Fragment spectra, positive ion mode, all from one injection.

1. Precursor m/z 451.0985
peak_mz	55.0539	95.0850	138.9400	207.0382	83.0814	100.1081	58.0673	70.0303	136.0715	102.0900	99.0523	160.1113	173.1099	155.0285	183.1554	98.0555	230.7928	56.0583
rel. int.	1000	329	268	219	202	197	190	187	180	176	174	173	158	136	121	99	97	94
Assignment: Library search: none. No formula scored well. Small ions: 55.0539 C4H7+. tR 1.3 min.

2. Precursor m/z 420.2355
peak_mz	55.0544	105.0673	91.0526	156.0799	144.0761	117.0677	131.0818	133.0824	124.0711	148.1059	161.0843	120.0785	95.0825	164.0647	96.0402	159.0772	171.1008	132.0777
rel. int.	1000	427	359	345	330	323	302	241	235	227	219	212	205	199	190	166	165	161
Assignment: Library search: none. No formula scored well. Small ions: 148.1059 C5H14N3O2+, 55.0544 C4H7+. tR 1.5 min.

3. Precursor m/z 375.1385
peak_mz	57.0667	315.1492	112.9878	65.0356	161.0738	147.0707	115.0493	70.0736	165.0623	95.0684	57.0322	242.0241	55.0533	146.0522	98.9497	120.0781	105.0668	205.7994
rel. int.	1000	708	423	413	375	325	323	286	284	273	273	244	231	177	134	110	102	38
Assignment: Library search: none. No formula scored well. Small ions: 57.0322 C3H5O+, 55.0533 C4H7+. tR 1.6 min.

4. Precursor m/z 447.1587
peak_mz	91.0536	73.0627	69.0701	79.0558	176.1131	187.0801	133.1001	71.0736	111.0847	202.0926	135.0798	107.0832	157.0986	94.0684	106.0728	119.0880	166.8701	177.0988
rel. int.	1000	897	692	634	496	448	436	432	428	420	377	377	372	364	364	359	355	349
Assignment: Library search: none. No formula scored well. Small ions: 69.0701 C5H9+. tR 1.7 min.

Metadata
Source: Antarctic bacteria
MS platform: Agilent QTOF
Sample: medium: ES
Dataset: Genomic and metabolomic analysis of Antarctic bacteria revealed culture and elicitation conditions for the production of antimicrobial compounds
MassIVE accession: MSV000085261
